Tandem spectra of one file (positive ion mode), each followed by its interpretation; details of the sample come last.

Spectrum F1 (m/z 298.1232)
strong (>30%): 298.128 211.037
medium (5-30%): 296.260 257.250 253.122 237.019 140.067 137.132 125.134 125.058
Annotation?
Ion formula probably C12H21NNaO6+. Another ion of the same compound would help confirm this. Observed at 2.4 min.

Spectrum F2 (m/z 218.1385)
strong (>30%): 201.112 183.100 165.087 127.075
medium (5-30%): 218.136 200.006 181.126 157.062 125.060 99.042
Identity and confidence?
Composition C10H20NO4+; not identified further. Some main peaks are unassigned, so the spectrum may be mixed. Observed at 2.2 min.

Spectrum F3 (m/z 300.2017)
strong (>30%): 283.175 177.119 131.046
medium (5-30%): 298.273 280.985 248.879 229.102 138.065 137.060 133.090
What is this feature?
Ion formula probably C12H30NO7+. Another ion of the same compound would help confirm this. Some main peaks are unassigned, so the spectrum may be mixed. Observed at 2.2 min.

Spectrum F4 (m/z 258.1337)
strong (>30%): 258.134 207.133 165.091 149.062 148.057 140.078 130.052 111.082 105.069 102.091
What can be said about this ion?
Ion formula probably C12H20NO5+. Another ion of the same compound would help confirm this. Some main peaks are unassigned, so the spectrum may be mixed. Observed at 2.4 min.

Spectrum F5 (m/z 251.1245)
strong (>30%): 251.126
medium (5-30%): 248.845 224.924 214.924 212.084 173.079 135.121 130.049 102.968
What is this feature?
Ion formula probably C12H20NaO4+. This scan alone may not settle the call. Observed at 2.5 min.

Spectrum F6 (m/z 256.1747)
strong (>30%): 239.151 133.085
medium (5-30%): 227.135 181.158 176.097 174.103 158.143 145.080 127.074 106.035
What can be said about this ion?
Composition C10H26NO6+; not identified further. This scan alone may not settle the call. Observed at 2.0 min.

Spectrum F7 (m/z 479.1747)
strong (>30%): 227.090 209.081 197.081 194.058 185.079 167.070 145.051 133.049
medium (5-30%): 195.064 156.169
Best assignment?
Ion formula probably C20H31O13+. Observed at 2.3 min.

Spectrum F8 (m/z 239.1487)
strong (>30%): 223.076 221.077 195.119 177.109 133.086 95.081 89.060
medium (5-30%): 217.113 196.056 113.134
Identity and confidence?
Composition C10H23O6+; not identified further. This scan alone may not settle the call. Some main peaks are unassigned, so the spectrum may be mixed. Observed at 2.0 min.

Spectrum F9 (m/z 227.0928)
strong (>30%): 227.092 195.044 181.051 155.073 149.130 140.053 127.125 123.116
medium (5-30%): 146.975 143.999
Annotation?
Composition C11H15O5+; not identified further. This scan alone may not settle the call. Some main peaks are unassigned, so the spectrum may be mixed. Observed at 2.5 min.

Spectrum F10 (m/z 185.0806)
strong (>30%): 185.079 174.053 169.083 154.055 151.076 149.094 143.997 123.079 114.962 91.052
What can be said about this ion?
Ion formula probably C9H13O4+. Some main peaks are unassigned, so the spectrum may be mixed. Observed at 2.4 min.

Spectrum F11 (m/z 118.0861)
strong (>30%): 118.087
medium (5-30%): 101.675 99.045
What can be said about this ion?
Composition C5H12NO2+; not identified further. This scan alone may not settle the call. Observed at 1.5 min.

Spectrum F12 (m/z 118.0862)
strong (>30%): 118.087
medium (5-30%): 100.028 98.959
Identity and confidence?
Composition C5H12NO2+; not identified further. Observed at 2.2 min.

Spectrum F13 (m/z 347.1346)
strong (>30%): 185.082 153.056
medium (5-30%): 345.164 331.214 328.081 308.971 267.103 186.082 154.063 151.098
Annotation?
Ion C15H23O9+, likely [M+H]+ of C15H22O9; structure open. Observed at 2.3 min.
Fragment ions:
185.082 C9H13O4+
153.056 C8H9O3+

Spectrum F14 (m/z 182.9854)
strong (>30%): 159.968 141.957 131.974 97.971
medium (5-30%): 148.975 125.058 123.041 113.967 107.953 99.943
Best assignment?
Likely inorganic or metal-containing ion. Observed at 1.6 min.

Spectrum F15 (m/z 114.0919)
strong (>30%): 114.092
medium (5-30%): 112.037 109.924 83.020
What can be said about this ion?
Ion formula probably C6H12NO+. Observed at 1.6 min.

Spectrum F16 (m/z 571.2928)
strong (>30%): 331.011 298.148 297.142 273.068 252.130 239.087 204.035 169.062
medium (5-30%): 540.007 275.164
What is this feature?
Ion C24H44N4NaO10+, likely [2M+Na]+ of C12H22N2O5; structure open. Another ion of the same compound would help confirm this. Observed at 2.2 min.
Fragment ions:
331.011 C7H8N4NaO10+
298.148 C11H24NO8+
275.164 C17H23O3+
252.130 C10H19N3NaO3+
204.035 C3H10NO9+

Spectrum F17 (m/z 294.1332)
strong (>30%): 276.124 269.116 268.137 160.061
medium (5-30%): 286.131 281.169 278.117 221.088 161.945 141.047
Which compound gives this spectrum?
Ion formula probably C15H20NO5+. This scan alone may not settle the call. Some main peaks are unassigned, so the spectrum may be mixed. Observed at 2.1 min.

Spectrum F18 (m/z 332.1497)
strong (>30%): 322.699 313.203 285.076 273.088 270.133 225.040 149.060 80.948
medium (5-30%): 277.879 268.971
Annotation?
Ion formula probably C18H22NO5+. Some main peaks are unassigned, so the spectrum may be mixed. Observed at 1.8 min.

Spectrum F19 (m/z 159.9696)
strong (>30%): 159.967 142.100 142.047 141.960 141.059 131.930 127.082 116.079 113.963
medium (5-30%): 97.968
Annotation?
Ion formula probably C4H2NO4S+. This scan alone may not settle the call. Observed at 1.4 min.

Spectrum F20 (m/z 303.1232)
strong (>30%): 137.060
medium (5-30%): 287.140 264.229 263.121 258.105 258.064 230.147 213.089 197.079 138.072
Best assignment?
Ion formula probably C17H19O5+. Observed at 2.3 min.
Fragment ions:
213.089 C14H13O2+ loss of C3H6O3
197.079 C10H13O4+
137.060 C8H9O2+

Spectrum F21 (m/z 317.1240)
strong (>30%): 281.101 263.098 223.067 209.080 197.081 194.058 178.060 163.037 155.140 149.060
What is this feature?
Ion formula probably C14H21O8+. This scan alone may not settle the call. Some main peaks are unassigned, so the spectrum may be mixed. Observed at 2.3 min.

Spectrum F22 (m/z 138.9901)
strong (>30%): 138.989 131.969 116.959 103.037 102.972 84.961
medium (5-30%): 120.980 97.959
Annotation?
Likely inorganic or metal-containing ion. This scan alone may not settle the call. Observed at 1.5 min.

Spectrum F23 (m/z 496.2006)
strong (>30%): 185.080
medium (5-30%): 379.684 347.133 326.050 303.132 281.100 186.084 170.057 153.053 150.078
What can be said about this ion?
Ion C20H34NO13+, likely [M+NH4]+ of C20H30O13; structure open. Observed at 2.3 min.
Fragment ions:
347.133 C15H23O9+
185.080 C9H13O4+
153.053 C8H9O3+

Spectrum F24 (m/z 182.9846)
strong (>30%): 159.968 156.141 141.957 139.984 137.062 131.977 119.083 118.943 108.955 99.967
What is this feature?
Likely inorganic or metal-containing ion. This scan alone may not settle the call. Observed at 2.2 min.

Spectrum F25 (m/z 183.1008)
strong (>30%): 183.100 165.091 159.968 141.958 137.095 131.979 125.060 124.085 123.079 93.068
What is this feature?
Ion formula probably C10H15O3+. Some main peaks are unassigned, so the spectrum may be mixed. Observed at 2.1 min.

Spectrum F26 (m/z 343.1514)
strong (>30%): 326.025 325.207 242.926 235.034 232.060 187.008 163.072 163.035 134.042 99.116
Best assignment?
Ion formula probably C20H23O5+. This scan alone may not settle the call. Some main peaks are unassigned, so the spectrum may be mixed. Observed at 1.9 min.

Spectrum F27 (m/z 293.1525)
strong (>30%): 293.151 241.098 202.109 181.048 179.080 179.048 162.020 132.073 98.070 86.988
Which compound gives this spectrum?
Ion formula probably C12H25N2O4S+. Observed at 2.3 min.

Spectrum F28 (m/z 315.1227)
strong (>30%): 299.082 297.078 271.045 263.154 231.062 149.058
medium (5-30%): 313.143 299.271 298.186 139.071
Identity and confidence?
Ion formula probably C18H19O5+. This scan alone may not settle the call. Some main peaks are unassigned, so the spectrum may be mixed. Observed at 2.0 min.

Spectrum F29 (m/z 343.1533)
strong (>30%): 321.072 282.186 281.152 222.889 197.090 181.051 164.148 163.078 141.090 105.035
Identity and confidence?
Ion formula probably C20H23O5+. Some main peaks are unassigned, so the spectrum may be mixed. Observed at 2.4 min.

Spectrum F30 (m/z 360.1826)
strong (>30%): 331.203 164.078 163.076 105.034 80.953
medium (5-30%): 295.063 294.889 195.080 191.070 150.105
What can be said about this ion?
Ion formula probably C20H26NO5+. This scan alone may not settle the call. Observed at 2.5 min.
Fragment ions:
195.080 C14H11O+
191.070 C11H11O3+
163.076 C10H11O2+
105.034 C7H5O+

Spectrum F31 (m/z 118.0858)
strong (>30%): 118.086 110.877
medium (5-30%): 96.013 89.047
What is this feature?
Ion formula probably C5H12NO2+. Observed at 1.9 min.

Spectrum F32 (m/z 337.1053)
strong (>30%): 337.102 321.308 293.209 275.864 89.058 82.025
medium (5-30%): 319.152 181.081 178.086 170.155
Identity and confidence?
Composition C18H18NaO5+; not identified further. Another ion of the same compound would help confirm this. Observed at 1.9 min.

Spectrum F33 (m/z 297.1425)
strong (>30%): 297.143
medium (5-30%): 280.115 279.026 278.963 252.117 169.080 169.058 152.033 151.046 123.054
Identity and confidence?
Ion formula probably C12H22N2NaO5+. Observed at 2.1 min.

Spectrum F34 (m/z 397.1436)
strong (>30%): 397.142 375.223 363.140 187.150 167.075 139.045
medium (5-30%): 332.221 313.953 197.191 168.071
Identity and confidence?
Formula candidates: C18H25N2O6S+ 0.08. Observed at 2.3 min.

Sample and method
Sample origin: Homo sapiens
Instrument: maXis
This injection: treatment: personal products resumed; material: skin swab, Armpit; method: C18 positive ESI, maXis Q-TOF; clinical group: healthy; time: week 8
Title: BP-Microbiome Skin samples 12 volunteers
